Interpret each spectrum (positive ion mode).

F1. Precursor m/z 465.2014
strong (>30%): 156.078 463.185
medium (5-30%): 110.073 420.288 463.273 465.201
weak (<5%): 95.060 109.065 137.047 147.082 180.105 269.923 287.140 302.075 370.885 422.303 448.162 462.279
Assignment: Ion formula C24H30N2NaO6+; adduct and structure open. Another ion of the same compound would help confirm this. Observed at 4.4 min.

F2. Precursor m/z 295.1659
strong (>30%): 120.082 [C8H10N+ loss of C7H13NO4] 136.077 [C8H10NO+ loss of C7H13NO3] 191.120 [C11H15N2O+ loss of C4H8O3]
medium (5-30%): 84.045 [C4H6NO+] 84.083 [C5H10N+] 86.099 91.056 [C7H7+] 97.078 [C5H9N2+ loss of C10H14O4] 107.051 [C7H7O+ loss of C8H16N2O3] 116.072 [C5H10NO2+ loss of C10H13NO2] 119.051 [C8H7O+ loss of C7H16N2O3] 136.043 149.109 [C9H13N2+ loss of C6H10O4] 175.122 197.130 [C10H17N2O2+ loss of C5H6O2] 208.063 [C10H10NO4+ loss of C5H13N] 212.142 293.151
Assignment: [M+H]+ of C15H22N2O4; probably H-Tyr-Leu-OH, CC(C)CC(NC(=O)C(N)Cc1ccc(O)cc1)C(=O)O or a near isomer. Class: Carboxylic acids and derivatives. Observed at 3.2 min.
Chance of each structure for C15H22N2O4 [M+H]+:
- H-Tyr-Ile-OH, CCC(C)C(NC(=O)C(N)Cc1ccc(O)cc1)C(=O)O 0.26
- H-Tyr-Leu-OH, CC(C)CC(NC(=O)C(N)Cc1ccc(O)cc1)C(=O)O 0.07
- H-Leu-Tyr-OH, CC(C)CC(N)C(=O)NC(Cc1ccc(O)cc1)C(=O)O 0.04
- none of these 0.63

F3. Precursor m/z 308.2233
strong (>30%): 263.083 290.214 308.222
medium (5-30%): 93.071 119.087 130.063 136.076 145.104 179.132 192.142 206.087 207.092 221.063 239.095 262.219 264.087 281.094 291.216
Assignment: Likely formula C18H29NO3 ([M+H]+, ion C18H30NO3+). Observed at 4.7 min.

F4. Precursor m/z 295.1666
strong (>30%): 136.063 [C4H10NO4+ loss of C11H13N]
medium (5-30%): 84.082 [C5H10N+] 86.099 110.073 120.081 [C8H10N+ loss of C7H13NO4] 130.066 [C9H8N+ loss of C6H15NO4] 164.093 [C6H14NO4+ loss of C9H9N] 166.088 [C9H12NO2+ loss of C6H11NO2] 182.130 183.113 [C9H15N2O2+ loss of C6H8O2] 195.114 [C10H15N2O2+ loss of C5H8O2] 206.119 [C12H16NO2+ loss of C3H7NO2] 293.151 295.171 [C15H23N2O4+ (precursor)]
weak (<5%): 70.066 [C4H8N+] 129.104 [C6H13N2O+ loss of C9H10O3] 137.065 163.085
Assignment: [M+H]+ of C15H22N2O4; probably H-Tyr-Leu-OH, CC(C)CC(NC(=O)C(N)Cc1ccc(O)cc1)C(=O)O or a near isomer. Class: Carboxylic acids and derivatives. A better scan would help confirm this. Observed at 3.1 min.
Chance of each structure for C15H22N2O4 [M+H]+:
- H-Tyr-Ile-OH, CCC(C)C(NC(=O)C(N)Cc1ccc(O)cc1)C(=O)O 0.24
- H-Tyr-Leu-OH, CC(C)CC(NC(=O)C(N)Cc1ccc(O)cc1)C(=O)O 0.07
- H-Leu-Tyr-OH, CC(C)CC(N)C(=O)NC(Cc1ccc(O)cc1)C(=O)O 0.03
- none of these 0.66

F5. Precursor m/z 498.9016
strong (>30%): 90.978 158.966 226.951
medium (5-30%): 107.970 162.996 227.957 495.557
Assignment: Reads as salt cluster ion (C7H3O10F6Na6+). Observed at 10.7 min.

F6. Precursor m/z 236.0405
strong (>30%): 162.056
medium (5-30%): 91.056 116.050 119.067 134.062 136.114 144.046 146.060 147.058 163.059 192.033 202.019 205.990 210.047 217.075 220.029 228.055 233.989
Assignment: Candidate ion formulas, none certain: C8H11FNO4S+ 0.20. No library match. Observed at 3.3 min.

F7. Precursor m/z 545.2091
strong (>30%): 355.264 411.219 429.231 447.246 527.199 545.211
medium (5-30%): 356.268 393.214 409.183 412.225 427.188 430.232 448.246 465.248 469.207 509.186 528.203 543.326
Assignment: Mass differences fit H2O to 527.199, 2 H2O to 509.186. No confident formula. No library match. Observed at 5.0 min.

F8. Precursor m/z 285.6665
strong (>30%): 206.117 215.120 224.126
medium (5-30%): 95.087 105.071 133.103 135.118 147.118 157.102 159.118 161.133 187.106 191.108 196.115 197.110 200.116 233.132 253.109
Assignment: No confident formula. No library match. Observed at 5.3 min.

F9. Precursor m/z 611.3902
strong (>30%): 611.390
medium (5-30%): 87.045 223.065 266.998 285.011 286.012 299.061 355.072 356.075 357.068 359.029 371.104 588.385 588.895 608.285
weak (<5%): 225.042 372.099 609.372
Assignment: Reads as siloxane background ion. Observed at 9.2 min.

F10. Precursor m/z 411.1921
strong (>30%): 145.030 [C9H5O2+] 147.045 [C9H7O2+ coumaroyl acylium] 177.056 [C10H9O3+ feruloyl acylium]
medium (5-30%): 178.060 235.145 [C13H19N2O2+ loss of C10H8O3] 265.157 [C14H21N2O3+ loss of C9H6O2]
weak (<5%): 117.036 [C8H5O+] 119.051 [C8H7O+] 148.049 149.057 201.094 218.120 235.066 248.132 334.862 370.888 395.239 409.202
Assignment: Likely COc1cc(C=CC(=O)NCCCCNC(=O)C=Cc2ccc(O)cc2)ccc1O (C23H26N2O5, [M+H]+). Class: Cinnamic acids and derivatives. Observed at 4.5 min.
Chance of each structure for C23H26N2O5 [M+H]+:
- COc1cc(C=CC(=O)NCCCCNC(=O)C=Cc2ccc(O)cc2)ccc1O 0.71
- Coumaroyl feruloylputrescine, COc1cc(C=CC(=O)N(CCCCN)C(=O)C=Cc2ccc(O)cc2)ccc1O 0.04
- none of these 0.25

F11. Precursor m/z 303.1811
strong (>30%): 119.087 [C9H11+ loss of C6H16O6] 159.118 [C12H15+ loss of C3H12O6] 203.145 [C14H19O+ loss of CH8O5]
medium (5-30%): 107.088 [C8H11+ loss of C7H16O6] 115.076 [C6H11O2+ loss of C9H16O4] 121.102 [C9H13+ loss of C6H14O6] 160.122 161.134 [C12H17+ loss of C3H10O6] 163.113 [C11H15O+ loss of C4H12O5] 175.150 [C13H19+ loss of C2H8O6] 189.131 204.146 221.155 [C14H21O2+ loss of CH6O4]
weak (<5%): 93.070 [C7H9+] 105.072 [C8H9+ loss of C7H18O6] 133.102 145.101 162.136
Assignment: Likely formula C15H26O6 ([M+H]+, ion C15H27O6+). Observed at 3.9 min.

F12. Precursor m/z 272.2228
strong (>30%): 254.212 [C15H28NO2+ loss of H2O] 272.222 [C15H30NO3+ (precursor)]
medium (5-30%): 81.072 [C6H9+ loss of C9H21NO3] 95.087 [C7H11+ loss of C8H19NO3] 222.185 [C14H24NO+ loss of CH6O2] 255.215
weak (<5%): 70.067 84.084 105.071 109.105 123.117 131.085 146.065 147.118 189.043 196.115 197.057 223.190
Assignment: Tentatively COC(=O)CCCCCCCC1CCC(O)C(C)N1 (C15H29NO3, [M+H]+). Observed at 4.1 min.
Chance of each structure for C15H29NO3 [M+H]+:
- COC(=O)CCCCCCCC1CCC(O)C(C)N1 0.52
- none of these 0.48

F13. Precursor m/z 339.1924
strong (>30%): 339.192 [C17H27N2O5+ (precursor)]
medium (5-30%): 207.114 [C11H15N2O2+ loss of C6H12O3] 239.140 [C12H19N2O3+ loss of C5H8O2]
weak (<5%): 84.083 [C5H10N+] 86.097 [C5H12N+] 101.062 [C5H9O2+] 110.070 115.078 [C6H11O2+] 124.065 125.072 [C6H9N2O+] 126.056 [C6H8NO2+] 134.100 175.123 [C11H15N2+ loss of C6H12O5] 208.117 221.128 225.121 240.143 307.167 [C16H23N2O4+ loss of CH4O]
Assignment: Tentative composition C17H27N2O5+. Observed at 3.8 min.

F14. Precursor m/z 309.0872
strong (>30%): 263.083 [C16H11N2O2+ loss of CH2O2]
medium (5-30%): 206.084 207.092 [C14H11N2+ loss of C3H2O4] 235.086 264.085 281.092 [C16H13N2O3+ loss of CO]
weak (<5%): 156.079 180.082 205.076 [C14H9N2+ loss of C3H4O4] 208.077 217.079 234.082 291.076 309.087 [C17H13N2O4+ (precursor)]
Assignment: Likely Flazin, O=C(O)c1cc2c([nH]c3ccccc32)c(-c2ccc(CO)o2)n1 (C17H12N2O4, [M+H]+). Class: Harmala alkaloids. Observed at 4.6 min.
Chance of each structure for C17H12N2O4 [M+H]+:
- Flazin, O=C(O)c1cc2c([nH]c3ccccc32)c(-c2ccc(CO)o2)n1 0.81
- none of these 0.19

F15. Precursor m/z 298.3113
strong (>30%): 256.264 [C16H34NO+ loss of C3H6] 298.311 [C19H40NO+ (precursor)]
medium (5-30%): 102.093 [C5H12NO+ loss of C14H28] 257.265
weak (<5%): 84.083 [C5H10N+] 116.107 [C6H14NO+ loss of C13H26]
Assignment: Likely formula C19H39NO ([M+H]+, ion C19H40NO+). Class: Fatty Acyls. Observed at 9.0 min.
Chance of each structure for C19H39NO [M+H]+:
- Hexadecanoic acid propylamide, CCCCCCCCCCCCCCCC(=O)NCCC 0.15
- Palmitoylisopropylamide, CCCCCCCCCCCCCCCC(=O)NC(C)C 0.09
- none of these 0.76

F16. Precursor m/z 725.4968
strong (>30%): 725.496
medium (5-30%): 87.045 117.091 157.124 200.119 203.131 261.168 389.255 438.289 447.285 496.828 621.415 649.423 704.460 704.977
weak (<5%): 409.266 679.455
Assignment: Mass differences fit C2H6O to 679.455. By mass alone: 87.045 C4H7O2+. No confident formula. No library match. Observed at 9.5 min.

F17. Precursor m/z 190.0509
strong (>30%): 116.050 [C8H6N+ loss of C2H2O3] 134.062 [C8H8NO+ loss of C2O2] 144.046 [C9H6NO+ loss of CH2O2] 162.056 [C9H8NO2+ loss of CO]
medium (5-30%): 89.040 [C7H5+ loss of C3H3NO3] 92.050 [C6H6N+ loss of C4H2O3] 106.066 [C7H8N+ loss of C3O3] 117.056 142.066 145.049 148.039 [C8H6NO2+ loss of C2H2O] 163.059 170.064
weak (<5%): 91.056 107.050 115.053 [C9H7+ loss of CHNO3] 133.052 138.058
Assignment: Tentatively Kynurenic acid, O=C(O)c1cc(=O)c2ccccc2[nH]1 (C10H7NO3, [M+H]+). Class: Quinolines and derivatives. Observed at 3.3 min.
Chance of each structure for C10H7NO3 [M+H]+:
- Kynurenic acid, O=C(O)c1cc(=O)c2ccccc2[nH]1 0.67
- 8-hydroxy-2-quinolinecarboxylic acid, O=C(O)c1ccc2cccc(O)c2n1 0.05
- none of these 0.28

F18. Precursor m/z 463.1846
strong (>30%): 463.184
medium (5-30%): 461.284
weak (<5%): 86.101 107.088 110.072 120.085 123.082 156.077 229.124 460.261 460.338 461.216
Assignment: Ion formula C24H28N2NaO6+; adduct and structure open. Another ion of the same compound would help confirm this. Observed at 4.5 min.

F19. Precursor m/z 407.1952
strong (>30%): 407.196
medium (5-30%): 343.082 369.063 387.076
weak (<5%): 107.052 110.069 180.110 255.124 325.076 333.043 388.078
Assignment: Tentative composition C22H28N2NaO4+. Another ion of the same compound would help confirm this. Observed at 4.2 min.

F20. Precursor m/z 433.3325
strong (>30%): 255.212 [C19H27+ loss of C8H18O4] 273.223 [C19H29O+ loss of C8H16O3]
medium (5-30%): 133.102 [C10H13+] 145.103 [C11H13+] 147.119 [C11H15+] 159.117 [C12H15+] 161.135 [C12H17+] 256.214 274.227 357.280 [C24H37O2+ loss of C3H8O2] 415.324 [C27H43O3+ loss of H2O] 416.326 433.334 [C27H45O4+ (precursor)]
weak (<5%): 121.103 [C9H13+] 123.046 [C7H7O2+] 135.119 [C10H15+] 173.133 [C13H17+] 257.217
Assignment: [M+H]+ of C27H44O4; a weak lead is Barbourgenin, CC1C2C(CC3C4CCC5CC(O)CCC5(C)C4CCC32C)OC12CCC(CO)CO2 or something close to it. Observed at 7.4 min.

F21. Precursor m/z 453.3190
strong (>30%): 453.319 [C24H46NaO6+ (precursor)]
medium (5-30%): 115.038 [C3H8NaO3+]
weak (<5%): 95.088 [C7H11+] 149.134 [C11H17+] 175.147 337.208 362.271 377.234
Assignment: Likely formula C24H46O6 ([M+Na]+, ion C24H46NaO6+). A better scan would help confirm this. Observed at 7.1 min.

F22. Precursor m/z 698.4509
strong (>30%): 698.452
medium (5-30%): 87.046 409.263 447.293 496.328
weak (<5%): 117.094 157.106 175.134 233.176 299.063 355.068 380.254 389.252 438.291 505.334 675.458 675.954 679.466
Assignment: Reads as siloxane background ion. A better scan would help confirm this. Observed at 9.4 min.

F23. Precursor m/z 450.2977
strong (>30%): 110.072 [C5H8N3+] 156.077 [C6H10N3O2+] 450.297 [C24H40N3O5+ (precursor)]
medium (5-30%): 136.061 [C4H10NO4+] 157.082 369.066 387.078 404.294 [C23H38N3O3+ loss of CH2O2] 405.292 406.305 448.272
weak (<5%): 83.062 [C4H7N2+] 95.063 111.075 112.089 [C5H10N3+] 133.101 [C10H13+] 370.071 435.288
Assignment: Likely formula C24H39N3O5 ([M+H]+, ion C24H40N3O5+). Class: Carboxylic acids and derivatives. Observed at 4.6 min.

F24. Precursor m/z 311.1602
strong (>30%): 209.130 [C11H17N2O2+ loss of C4H6O3] 211.110 [C10H15N2O3+ loss of C5H8O2] 309.180 311.161 [C15H23N2O5+ (precursor)]
medium (5-30%): 84.081 [C5H10N+] 101.060 [C5H9O2+] 110.071 114.068 120.082 [C8H10N+ loss of C7H13NO5] 136.044 144.082 [C10H10N+ loss of C5H13NO5] 146.061 [C9H8NO+ loss of C6H15NO4] 147.093 [C9H11N2+ loss of C6H12O5] 164.109 [C10H14NO+ loss of C5H9NO4] 193.098 [C10H13N2O2+ loss of C5H10O3] 208.100 [C11H14NO3+ loss of C4H9NO2] 236.092 [C12H14NO4+ loss of C3H9NO] 264.170
Assignment: Likely formula C15H22N2O5 ([M+H]+, ion C15H23N2O5+). A better scan would help confirm this. Observed at 3.4 min.

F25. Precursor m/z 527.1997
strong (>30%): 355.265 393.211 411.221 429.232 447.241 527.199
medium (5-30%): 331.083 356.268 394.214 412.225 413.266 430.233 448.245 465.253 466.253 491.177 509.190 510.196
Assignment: Mass differences fit H2O to 509.190, 2 H2O to 491.177. Candidate ion formulas, none certain: C25H37O8P2+ 0.71. Top candidate: [M+H]+ of C25H36O8P2. Assuming C25H37O8P2+: fragments: 509.190 C25H35O7P2+, 491.177 C25H33O6P2+, 355.265 C24H35O2+. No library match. Observed at 5.1 min.

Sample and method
Species: Mus musculus
MS platform: maXis
Study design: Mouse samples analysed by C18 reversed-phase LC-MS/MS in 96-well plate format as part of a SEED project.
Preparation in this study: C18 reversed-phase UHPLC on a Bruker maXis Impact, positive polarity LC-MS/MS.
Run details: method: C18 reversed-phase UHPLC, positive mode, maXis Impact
Data set: SEED - select analysis files
Accession: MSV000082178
